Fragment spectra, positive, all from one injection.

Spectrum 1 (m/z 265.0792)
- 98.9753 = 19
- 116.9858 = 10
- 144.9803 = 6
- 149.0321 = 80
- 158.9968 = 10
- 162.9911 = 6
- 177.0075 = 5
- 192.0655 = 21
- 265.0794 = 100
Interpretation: Tentatively Thymidine, Cc1cn(C2CC(O)C(CO)O2)c(=O)[nH]c1=O or a related isomer (C10H14N2O5, [M+Na]+). tR 32 s.
Possible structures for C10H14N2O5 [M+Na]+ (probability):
Thymidine, Cc1cn(C2CC(O)C(CO)O2)c(=O)[nH]c1=O (0.26)
Cc1cn(C2OCC(O)C2CO)c(=O)nc1O (0.08)
5-Methyl-3-deoxyuridine, Cc1cn(C2OC(CO)CC2O)c(=O)[nH]c1=O (0.03)
not listed (0.63)
Peak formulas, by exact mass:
265.0794: C10H14N2NaO5+ precursor
192.0655: C10H10NO3+
149.0321: C5H6N2NaO2+

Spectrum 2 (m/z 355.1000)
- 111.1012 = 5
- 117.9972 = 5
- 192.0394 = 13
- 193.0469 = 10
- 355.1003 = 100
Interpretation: Ion formula probably C14H20NaO9+. tR 39 s.
Possible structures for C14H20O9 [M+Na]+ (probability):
Koaburaside, COc1cc(OC2OC(CO)C(O)C(O)C2O)cc(OC)c1O (0.35)
Leonuriside A, COc1cc(O)cc(OC)c1OC1OC(CO)C(O)C(O)C1O (0.07)
COc1cc(OC2OC(CO)C(O)C(O)C2O)cc(O)c1OC (0.07)
COc1ccc(O)c(OC2OC(CO)C(O)C(O)C2O)c1OC (0.06)
not listed (0.45)
Peak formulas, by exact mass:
355.1003: C14H20NaO9+ precursor
193.0469: C8H10NaO4+
192.0394: C8H9NaO4+•

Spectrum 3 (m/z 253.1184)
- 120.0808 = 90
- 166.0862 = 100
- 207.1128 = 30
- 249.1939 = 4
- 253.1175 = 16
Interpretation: [M+H]+ of C12H16N2O4; probably Ser-phe, NC(CO)C(=O)NC(Cc1ccccc1)C(=O)O or a near isomer. tR 58 s.
Possible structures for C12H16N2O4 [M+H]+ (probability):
Ser-phe, NC(CO)C(=O)NC(Cc1ccccc1)C(=O)O (0.49)
not listed (0.51)
Peak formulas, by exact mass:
253.1175: C12H17N2O4+ precursor
207.1128: C11H15N2O2+
166.0862: C9H12NO2+
120.0808: C8H10N+

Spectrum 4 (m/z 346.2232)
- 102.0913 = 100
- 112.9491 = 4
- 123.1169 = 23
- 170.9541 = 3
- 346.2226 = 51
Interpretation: C17H32NO6+; most likely C17H31NO6 as [M+H]+. No structure assigned. This scan alone may not settle the call. tR 84 s.
Possible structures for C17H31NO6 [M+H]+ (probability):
CC1(C)CC(OC(=O)CCC(=O)OCCO)CC(C)(C)N1CCO (in silico) (0.14)
CC1(C)CC(OCCOC(=O)CCC(=O)O)CC(C)(C)N1CCO (in silico) (0.05)
not listed (0.81)
Peak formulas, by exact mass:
346.2226: C17H32NO6+ precursor
123.1169: C9H15+
102.0913: C5H12NO+

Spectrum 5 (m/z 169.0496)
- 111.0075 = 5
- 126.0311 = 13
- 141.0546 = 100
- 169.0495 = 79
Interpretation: Tentatively 2,6-Dimethoxyquinone, COC1=CC(=O)C=C(OC)C1=O (C8H8O4, [M+H]+). tR 89 s.
Possible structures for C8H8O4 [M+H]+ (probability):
2,6-Dimethoxyquinone, COC1=CC(=O)C=C(OC)C1=O (0.66)
2,5-Dimethoxy-1,4-benzoquinone, COC1=CC(=O)C(OC)=CC1=O (0.08)
4,5-dimethoxycyclohexa-3,5-diene-1,2-dione, COC1=CC(=O)C(=O)C=C1OC (0.07)
3,5-dimethoxycyclohexa-3,5-diene-1,2-dione, COC1=CC(=O)C(=O)C(OC)=C1 (0.03)
not listed (0.16)
Peak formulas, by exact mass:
169.0495: C8H9O4+ precursor
141.0546: C7H9O3+
126.0311: C6H6O3+•
111.0075: C5H3O3+

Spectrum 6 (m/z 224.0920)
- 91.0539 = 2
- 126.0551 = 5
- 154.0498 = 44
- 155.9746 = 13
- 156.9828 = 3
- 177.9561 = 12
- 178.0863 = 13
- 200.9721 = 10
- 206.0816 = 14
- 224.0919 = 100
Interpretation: Ion formula probably C11H14NO4+. This scan alone may not settle the call. tR 96 s.
Peak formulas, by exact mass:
224.0919: C11H14NO4+ precursor
206.0816: C11H12NO3+
178.0863: C10H12NO2+
154.0498: C7H8NO3+
126.0551: C6H8NO2+
91.0539: C7H7+

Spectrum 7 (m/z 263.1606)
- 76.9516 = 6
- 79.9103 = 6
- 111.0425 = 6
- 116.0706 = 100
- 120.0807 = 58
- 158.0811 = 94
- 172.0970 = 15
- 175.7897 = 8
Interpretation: Ion formula probably C11H23N2O5+. This scan alone may not settle the call. tR 115 s.
Peak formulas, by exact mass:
172.0970: C8H14NO3+
158.0811: C7H12NO3+
120.0807: C8H10N+
116.0706: C5H10NO2+

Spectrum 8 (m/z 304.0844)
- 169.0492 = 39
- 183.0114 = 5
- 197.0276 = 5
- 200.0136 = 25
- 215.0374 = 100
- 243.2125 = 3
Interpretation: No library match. Ranked ion formulas (unconfirmed): C12H18NO6S+ (score 0.59, explains 89%). Top candidate: [M+H]+ of C12H17NO6S. Under C12H18NO6S+: peaks explained: 215.0374 C9H11O4S+, 197.0276 C9H9O3S+, 183.0114 C8H7O3S+, 169.0492 C8H9O4+. tR 117 s.

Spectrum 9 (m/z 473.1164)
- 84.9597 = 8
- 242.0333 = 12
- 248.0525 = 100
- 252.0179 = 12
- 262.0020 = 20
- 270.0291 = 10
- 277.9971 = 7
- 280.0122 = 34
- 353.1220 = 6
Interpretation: Ion formula probably C20H22N2NaO10+. Another ion of the same compound would help confirm this. tR 129 s.
Peak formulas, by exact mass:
248.0525: C10H11NNaO5+

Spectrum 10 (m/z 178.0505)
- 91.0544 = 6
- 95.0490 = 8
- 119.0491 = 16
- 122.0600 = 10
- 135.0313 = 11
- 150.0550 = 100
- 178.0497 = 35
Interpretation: C9H8NO3+; most likely C9H7NO3 as [M+H]+. No structure assigned. tR 140 s.
Possible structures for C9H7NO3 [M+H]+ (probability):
5-Methoxyisatin, COc1ccc2c(c1)C(=O)C(=O)N2 (0.18)
not listed (0.82)
Peak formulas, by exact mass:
178.0497: C9H8NO3+ precursor
150.0550: C8H8NO2+
135.0313: C7H5NO2+•
122.0600: C7H8NO+
119.0491: C8H7O+
95.0490: C6H7O+
91.0544: C7H7+

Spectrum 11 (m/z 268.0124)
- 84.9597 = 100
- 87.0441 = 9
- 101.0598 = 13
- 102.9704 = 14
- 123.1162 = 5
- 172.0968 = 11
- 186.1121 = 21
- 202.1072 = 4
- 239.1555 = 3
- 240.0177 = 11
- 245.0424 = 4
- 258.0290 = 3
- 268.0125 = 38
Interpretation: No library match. No formula scored well. Neutral losses: CO to 240.0177. Low-mass fragments fit 87.0441 C4H7O2+. tR 156 s.

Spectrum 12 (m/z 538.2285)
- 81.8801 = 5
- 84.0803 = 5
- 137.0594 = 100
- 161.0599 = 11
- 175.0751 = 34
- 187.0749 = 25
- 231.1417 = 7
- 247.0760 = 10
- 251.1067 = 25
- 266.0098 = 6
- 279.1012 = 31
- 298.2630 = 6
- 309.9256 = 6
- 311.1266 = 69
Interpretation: Tentatively Dehydrodiconiferyl alcohol 4-O-beta-D-glucopyranoside, COc1cc(C2Oc3c(OC)cc(C=CCO)cc3C2CO)ccc1OC1OC(CO)C(O)C(O)C1O or a related isomer (C26H32O11, [M+NH4]+). Likely class: 2-arylbenzofuran flavonoids. tR 162 s.
Possible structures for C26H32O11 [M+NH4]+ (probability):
Dehydrodiconiferyl alcohol 4-O-beta-D-glucopyranoside, COc1cc(C2Oc3c(OC)cc(C=CCO)cc3C2CO)ccc1OC1OC(CO)C(O)C(O)C1O (0.64)
COc1cc(C2Oc3c(OC)cc(C=CCOC4OC(CO)C(O)C(O)C4O)cc3C2CO)ccc1O (0.22)
not listed (0.14)
Peak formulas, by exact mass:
311.1266: C19H19O4+
279.1012: C18H15O3+
251.1067: C17H15O2+
247.0760: C17H11O2+
187.0749: C12H11O2+
175.0751: C11H11O2+
161.0599: C10H9O2+
137.0594: C8H9O2+

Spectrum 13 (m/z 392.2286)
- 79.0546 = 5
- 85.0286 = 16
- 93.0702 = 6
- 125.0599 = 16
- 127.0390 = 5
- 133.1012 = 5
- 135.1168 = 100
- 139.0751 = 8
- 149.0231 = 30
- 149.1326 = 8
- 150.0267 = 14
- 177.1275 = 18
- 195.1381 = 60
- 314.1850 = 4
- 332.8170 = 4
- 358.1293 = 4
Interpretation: [M+NH4]+ of C18H30O8; probably CCC=CCC1C(CC(=O)O)CCC1OC1OC(CO)C(O)C(O)C1O or a near isomer. tR 172 s.
Possible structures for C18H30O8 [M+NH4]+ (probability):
CCC=CCC1C(CC(=O)O)CCC1OC1OC(CO)C(O)C(O)C1O (0.37)
CCC=CCC1CCC(OC2OC(CO)C(O)C(O)C2O)C1CC(=O)O (0.06)
not listed (0.57)
Peak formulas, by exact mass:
195.1381: C12H19O2+
177.1275: C12H17O+
149.1326: C11H17+
149.0231: C8H5O3+
139.0751: C8H11O2+
135.1168: C10H15+
133.1012: C10H13+
127.0390: C6H7O3+
125.0599: C7H9O2+
93.0702: C7H9+
85.0286: C4H5O2+
79.0546: C6H7+

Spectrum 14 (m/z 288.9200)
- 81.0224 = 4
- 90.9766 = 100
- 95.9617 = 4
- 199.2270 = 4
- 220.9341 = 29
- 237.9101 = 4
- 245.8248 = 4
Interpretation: Likely inorganic or metal-containing ion. tR 199 s.

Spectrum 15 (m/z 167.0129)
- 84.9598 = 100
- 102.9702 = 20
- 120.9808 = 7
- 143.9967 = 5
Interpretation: Likely inorganic or metal-containing ion. tR 284 s.

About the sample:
Sample origin: Zea mays, Bacillus subtilis
Instrument: Q-Exactive
Preparation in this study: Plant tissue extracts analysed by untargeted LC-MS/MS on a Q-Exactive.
Material: root
Time: time point T3
Project: Corn Time Laps II
Tags: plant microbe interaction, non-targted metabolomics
